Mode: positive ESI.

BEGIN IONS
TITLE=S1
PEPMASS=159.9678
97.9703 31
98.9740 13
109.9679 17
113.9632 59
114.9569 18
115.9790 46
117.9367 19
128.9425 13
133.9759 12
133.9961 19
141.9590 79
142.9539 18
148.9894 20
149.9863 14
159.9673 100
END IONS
Likely inorganic or metal-containing ion. A better scan would help confirm this. (p = 0.67). It comes off at 10.0 min.

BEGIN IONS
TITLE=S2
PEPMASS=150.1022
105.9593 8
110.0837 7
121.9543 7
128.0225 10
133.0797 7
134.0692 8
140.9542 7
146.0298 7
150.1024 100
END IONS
Ion formula probably C8H12N3+. A better scan would help confirm this. It comes off at 10.0 min.

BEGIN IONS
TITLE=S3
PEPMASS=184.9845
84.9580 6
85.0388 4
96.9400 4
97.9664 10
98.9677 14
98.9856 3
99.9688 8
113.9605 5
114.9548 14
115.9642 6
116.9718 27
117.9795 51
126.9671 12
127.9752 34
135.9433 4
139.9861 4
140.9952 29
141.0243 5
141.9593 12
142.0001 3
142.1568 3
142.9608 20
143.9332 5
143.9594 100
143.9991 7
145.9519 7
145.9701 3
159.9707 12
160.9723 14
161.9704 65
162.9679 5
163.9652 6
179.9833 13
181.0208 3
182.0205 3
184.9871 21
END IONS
Likely inorganic or metal-containing ion. (p = 0.80). It comes off at 10.0 min.

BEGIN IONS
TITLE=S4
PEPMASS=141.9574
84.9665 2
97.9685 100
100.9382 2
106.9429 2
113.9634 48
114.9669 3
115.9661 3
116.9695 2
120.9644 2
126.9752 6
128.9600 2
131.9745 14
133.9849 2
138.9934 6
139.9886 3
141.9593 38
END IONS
Likely inorganic or metal-containing ion. (p = 0.80). It comes off at 10.0 min.

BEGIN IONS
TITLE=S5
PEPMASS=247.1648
97.9677 9
124.0863 100 C6H10N3+ loss of C6H9N3
124.1470 17
125.9766 4
145.8701 5
165.1192 10
176.9472 5
189.1167 9
190.1386 9
206.1422 14 C10H16N5+ loss of C2H3N
206.9924 9
208.0622 11
222.9274 16
232.8619 11
244.9482 23
247.1677 53 C12H19N6+ (precursor)
END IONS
Ion formula C12H19N6+; adduct and structure open. A better scan would help confirm this. (p = 0.96). It comes off at 10.0 min.

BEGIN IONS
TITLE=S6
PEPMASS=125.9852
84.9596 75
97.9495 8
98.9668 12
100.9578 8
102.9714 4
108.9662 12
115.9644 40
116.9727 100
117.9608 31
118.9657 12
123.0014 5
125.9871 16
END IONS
Likely inorganic or metal-containing ion. (p = 0.80). It comes off at 10.0 min.

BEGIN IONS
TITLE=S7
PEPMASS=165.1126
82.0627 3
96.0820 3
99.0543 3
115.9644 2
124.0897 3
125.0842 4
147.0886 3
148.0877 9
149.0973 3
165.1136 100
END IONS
Ion formula C8H13N4+; adduct and structure open. A better scan would help confirm this. It comes off at 10.0 min.

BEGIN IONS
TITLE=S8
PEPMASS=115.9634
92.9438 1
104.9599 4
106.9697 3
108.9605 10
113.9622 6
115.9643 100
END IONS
Likely inorganic or metal-containing ion. (p = 0.80). It comes off at 10.0 min.

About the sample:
Acquired on: maXis
Preparation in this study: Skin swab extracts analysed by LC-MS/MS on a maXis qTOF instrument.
Run type: standard
Material: Jergens body product (lotion)
Dataset: skin swabs
Keywords: skin swabs, lesions
